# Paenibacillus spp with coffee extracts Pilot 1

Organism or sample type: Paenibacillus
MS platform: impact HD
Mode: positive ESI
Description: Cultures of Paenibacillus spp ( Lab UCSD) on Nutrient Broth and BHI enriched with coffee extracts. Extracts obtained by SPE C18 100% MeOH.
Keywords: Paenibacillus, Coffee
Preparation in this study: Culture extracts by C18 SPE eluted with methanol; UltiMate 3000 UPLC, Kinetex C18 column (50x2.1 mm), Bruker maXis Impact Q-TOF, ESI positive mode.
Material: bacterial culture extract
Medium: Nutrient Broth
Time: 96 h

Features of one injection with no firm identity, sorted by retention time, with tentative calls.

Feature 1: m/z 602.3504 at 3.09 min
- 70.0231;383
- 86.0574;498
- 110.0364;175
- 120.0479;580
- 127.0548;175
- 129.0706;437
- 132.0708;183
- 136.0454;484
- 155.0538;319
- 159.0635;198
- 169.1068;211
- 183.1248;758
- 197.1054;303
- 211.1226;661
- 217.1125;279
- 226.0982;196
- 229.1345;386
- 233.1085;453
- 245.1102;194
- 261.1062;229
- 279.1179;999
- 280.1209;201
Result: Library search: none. Formula: undetermined. Low-mass fragments fit 127.0548 C10H7+.

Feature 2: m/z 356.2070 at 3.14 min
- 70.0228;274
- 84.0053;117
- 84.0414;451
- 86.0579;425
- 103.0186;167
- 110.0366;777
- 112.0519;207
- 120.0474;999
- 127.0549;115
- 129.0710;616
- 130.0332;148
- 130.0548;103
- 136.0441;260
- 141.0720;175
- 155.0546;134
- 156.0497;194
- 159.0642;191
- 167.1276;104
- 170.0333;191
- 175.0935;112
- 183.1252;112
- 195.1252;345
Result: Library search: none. Formula: undetermined. Low-mass fragments fit 127.0549 C10H7+.

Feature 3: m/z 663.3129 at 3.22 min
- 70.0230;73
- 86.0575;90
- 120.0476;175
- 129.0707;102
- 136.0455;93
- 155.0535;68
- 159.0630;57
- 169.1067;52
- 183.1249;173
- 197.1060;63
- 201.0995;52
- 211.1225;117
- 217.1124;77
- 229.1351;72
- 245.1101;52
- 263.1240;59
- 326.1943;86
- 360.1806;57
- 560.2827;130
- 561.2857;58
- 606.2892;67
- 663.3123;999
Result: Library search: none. Formula: undetermined.

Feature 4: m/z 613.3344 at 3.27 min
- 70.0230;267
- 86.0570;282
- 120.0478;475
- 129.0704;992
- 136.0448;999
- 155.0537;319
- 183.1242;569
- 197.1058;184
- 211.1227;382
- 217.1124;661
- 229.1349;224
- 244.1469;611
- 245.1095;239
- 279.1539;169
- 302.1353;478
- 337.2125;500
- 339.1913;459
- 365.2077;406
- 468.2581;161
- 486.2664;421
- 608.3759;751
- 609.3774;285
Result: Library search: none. Formula: undetermined.

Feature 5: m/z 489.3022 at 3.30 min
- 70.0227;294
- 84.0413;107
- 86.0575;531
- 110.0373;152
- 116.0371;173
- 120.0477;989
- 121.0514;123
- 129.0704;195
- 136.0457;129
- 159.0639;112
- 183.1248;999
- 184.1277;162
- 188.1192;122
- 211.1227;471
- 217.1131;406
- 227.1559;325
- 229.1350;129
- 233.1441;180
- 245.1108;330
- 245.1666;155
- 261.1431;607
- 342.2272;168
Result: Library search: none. Formula: undetermined.

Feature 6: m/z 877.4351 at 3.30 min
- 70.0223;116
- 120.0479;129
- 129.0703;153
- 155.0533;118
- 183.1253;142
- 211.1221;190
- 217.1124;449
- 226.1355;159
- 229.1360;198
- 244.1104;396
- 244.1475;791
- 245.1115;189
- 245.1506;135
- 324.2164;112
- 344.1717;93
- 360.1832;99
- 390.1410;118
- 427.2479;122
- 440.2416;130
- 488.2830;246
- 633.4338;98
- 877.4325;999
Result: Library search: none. Formula: undetermined.

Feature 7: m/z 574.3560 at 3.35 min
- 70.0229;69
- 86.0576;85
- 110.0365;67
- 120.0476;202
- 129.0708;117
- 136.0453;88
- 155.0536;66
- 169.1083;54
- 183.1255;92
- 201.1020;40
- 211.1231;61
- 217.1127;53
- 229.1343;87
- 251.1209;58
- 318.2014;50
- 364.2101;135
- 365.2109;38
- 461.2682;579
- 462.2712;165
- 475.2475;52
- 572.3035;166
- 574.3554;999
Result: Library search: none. Formula: undetermined. Low-mass fragments fit 169.1083 C7H13N4O+.

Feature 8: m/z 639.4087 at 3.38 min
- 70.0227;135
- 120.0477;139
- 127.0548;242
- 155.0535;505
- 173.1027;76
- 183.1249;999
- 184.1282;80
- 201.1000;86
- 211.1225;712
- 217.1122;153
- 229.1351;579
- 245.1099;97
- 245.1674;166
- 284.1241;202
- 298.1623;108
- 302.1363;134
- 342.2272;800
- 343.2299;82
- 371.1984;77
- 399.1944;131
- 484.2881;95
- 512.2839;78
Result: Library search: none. Formula: undetermined. Low-mass fragments fit 173.1027 C6H13N4O2+, 127.0548 C10H7+.

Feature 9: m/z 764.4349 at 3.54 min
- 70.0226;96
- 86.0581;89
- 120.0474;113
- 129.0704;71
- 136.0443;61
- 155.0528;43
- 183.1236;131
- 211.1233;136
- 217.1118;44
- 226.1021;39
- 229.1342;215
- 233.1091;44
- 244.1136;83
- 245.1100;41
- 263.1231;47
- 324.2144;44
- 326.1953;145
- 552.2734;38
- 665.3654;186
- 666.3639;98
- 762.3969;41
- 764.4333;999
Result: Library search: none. Formula: undetermined.

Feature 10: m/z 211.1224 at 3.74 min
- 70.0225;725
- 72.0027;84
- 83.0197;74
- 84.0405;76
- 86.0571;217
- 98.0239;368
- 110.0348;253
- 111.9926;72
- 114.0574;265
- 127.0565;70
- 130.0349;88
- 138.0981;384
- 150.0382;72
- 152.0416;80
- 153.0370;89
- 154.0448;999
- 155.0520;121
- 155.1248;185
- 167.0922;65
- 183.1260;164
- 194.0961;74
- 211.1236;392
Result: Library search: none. Formula: undetermined. Precursor loses CO to 183.1260.

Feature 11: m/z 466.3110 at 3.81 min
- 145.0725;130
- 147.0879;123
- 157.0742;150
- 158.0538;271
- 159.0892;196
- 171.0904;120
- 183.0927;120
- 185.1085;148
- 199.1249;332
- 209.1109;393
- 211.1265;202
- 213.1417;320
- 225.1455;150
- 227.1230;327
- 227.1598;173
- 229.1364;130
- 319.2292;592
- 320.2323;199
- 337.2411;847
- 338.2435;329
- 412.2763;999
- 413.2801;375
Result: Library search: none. Formula: undetermined.

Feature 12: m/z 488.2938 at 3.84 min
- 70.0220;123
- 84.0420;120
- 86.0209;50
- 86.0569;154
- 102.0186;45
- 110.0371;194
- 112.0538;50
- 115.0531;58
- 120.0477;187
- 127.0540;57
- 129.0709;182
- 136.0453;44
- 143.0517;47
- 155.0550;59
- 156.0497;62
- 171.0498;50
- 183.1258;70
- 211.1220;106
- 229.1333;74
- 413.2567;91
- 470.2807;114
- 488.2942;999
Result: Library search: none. Formula: undetermined. Precursor loses H2O to 470.2807. Low-mass fragments fit 127.0540 C10H7+, 102.0186 C3H4NO3+.

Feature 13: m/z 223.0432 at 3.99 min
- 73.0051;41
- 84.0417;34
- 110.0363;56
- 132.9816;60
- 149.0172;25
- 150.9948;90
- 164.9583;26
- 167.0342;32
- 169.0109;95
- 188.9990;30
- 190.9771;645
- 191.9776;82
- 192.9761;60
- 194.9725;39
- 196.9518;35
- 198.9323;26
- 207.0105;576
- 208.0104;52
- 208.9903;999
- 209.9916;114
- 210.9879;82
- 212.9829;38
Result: Reads as inorganic or metal-containing ion. A better scan would help confirm this.

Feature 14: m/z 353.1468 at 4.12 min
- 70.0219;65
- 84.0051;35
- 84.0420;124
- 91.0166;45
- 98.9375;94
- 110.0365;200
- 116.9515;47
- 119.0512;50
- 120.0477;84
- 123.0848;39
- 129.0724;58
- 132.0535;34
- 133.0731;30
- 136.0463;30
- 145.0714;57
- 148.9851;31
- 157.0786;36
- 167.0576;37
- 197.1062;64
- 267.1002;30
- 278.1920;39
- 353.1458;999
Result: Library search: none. Formula: undetermined.

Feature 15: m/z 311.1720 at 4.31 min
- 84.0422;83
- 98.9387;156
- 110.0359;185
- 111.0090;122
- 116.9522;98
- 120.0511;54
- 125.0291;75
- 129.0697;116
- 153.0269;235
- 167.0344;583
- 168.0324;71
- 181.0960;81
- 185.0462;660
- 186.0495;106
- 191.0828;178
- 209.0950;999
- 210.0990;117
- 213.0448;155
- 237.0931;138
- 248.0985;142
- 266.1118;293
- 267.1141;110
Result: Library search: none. Tentative formulas, best first: C14H23N4O4+ (score 0.08, explains 45%).

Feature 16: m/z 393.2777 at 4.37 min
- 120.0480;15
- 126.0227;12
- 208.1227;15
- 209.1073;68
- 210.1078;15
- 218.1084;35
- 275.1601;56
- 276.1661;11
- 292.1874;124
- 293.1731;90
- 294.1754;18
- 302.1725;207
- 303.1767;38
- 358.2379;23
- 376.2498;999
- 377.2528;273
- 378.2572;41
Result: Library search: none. Tentative formulas, best first: C19H41N2O4S+ (score 0.34, explains 45%); C22H37N2O4+ (score 0.31, explains 31%). Precursor loses NH3 to 376.2498.

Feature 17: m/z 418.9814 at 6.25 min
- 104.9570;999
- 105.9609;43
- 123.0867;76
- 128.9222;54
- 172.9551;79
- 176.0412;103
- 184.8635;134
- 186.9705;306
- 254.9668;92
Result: Reads as inorganic or metal-containing ion.

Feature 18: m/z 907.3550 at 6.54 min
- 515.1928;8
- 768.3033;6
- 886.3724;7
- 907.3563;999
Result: Tentative composition C42H60NaO20+. A better scan would help confirm this.

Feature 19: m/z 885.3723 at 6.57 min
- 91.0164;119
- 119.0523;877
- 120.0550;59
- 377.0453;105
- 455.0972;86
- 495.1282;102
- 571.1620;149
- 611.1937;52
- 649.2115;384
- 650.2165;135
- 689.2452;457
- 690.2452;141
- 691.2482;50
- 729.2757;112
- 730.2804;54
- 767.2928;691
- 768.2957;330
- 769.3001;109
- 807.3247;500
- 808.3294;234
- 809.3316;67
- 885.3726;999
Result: Tentative composition C42H61O20+. This ion alone may not settle the call.

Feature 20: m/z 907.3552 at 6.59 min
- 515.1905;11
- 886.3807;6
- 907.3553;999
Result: Tentative composition C42H60NaO20+. A better scan would help confirm this.

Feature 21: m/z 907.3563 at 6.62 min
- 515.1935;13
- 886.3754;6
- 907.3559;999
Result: Tentative composition C42H60NaO20+. A better scan would help confirm this.

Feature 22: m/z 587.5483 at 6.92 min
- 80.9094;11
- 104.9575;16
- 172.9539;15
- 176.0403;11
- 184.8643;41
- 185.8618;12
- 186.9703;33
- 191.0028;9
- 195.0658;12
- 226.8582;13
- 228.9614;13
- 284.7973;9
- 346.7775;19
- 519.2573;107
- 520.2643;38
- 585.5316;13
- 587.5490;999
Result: Reads as inorganic or metal-containing ion. A better scan would help confirm this.
